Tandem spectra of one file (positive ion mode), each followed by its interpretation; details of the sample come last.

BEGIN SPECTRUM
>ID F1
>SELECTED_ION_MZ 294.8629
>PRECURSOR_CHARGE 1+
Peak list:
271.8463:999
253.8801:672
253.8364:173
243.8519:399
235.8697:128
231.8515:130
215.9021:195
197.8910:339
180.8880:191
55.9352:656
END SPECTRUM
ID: Likely inorganic or metal-containing ion. Observed at 0.7 min.

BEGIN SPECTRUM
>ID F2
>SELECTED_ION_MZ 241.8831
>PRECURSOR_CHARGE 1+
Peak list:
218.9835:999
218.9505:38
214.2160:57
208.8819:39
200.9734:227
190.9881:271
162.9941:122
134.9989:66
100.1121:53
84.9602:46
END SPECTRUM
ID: Likely inorganic or metal-containing ion. This scan alone may not settle the call. Observed at 0.2 min.

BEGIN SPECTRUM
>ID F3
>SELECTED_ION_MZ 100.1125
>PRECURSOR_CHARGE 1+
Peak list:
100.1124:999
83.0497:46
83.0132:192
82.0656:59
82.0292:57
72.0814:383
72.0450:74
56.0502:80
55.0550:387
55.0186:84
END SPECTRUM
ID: Ion C6H14N+, likely [M+H]+ of C6H13N; structure open. Observed at 0.3 min.
Fragment ions: 100.1124 C6H14N+ precursor; 72.0814 C4H10N+ (loss of C2H4); 56.0502 C3H6N+ (loss of C3H8); 55.0550 C4H7+ (loss of C2H7N)

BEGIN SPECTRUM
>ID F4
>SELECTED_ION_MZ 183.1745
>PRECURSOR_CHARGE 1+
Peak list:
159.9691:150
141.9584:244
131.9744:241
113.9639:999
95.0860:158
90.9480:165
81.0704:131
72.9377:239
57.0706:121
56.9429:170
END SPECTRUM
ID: Ion C12H23O+, likely [M+H]+ of C12H22O; structure open. Some main peaks are unassigned, so the spectrum may be mixed. Observed at 0.3 min.

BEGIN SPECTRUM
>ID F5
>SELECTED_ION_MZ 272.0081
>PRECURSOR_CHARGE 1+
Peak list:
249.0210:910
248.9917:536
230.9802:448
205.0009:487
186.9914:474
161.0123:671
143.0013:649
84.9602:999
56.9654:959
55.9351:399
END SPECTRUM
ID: Unassigned. Observed at 0.6 min.

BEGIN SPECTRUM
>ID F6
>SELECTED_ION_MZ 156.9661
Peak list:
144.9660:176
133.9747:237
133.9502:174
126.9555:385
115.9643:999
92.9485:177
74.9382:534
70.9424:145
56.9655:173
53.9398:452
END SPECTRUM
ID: Likely inorganic or metal-containing ion. Observed at 1.2 min.

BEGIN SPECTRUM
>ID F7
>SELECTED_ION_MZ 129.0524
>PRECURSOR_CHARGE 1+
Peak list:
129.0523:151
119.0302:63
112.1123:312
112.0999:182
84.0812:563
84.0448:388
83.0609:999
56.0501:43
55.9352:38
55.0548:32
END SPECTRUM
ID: Low-mass fragments fit 84.0448 C4H6NO+, 83.0609 C4H7N2+. Possible markers: 84.0448 (glutamate or glutamine fragment). Observed at 0.3 min.

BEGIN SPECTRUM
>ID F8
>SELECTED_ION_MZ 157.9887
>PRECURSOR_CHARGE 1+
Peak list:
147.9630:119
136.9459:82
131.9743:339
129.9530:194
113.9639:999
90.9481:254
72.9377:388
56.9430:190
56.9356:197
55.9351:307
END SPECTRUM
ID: Likely inorganic or metal-containing ion. Observed at 2.2 min.

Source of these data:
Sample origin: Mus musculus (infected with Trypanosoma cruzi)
Instrument: Q Exactive
Latitude and longitude as deposited: 35.19 N, 97.44 W
Health: acute Chagas disease
Treatment: vehicle
Extract: methanol (100%)
Material: blood plasma
Method: polar C18, positive mode, Q Exactive
Data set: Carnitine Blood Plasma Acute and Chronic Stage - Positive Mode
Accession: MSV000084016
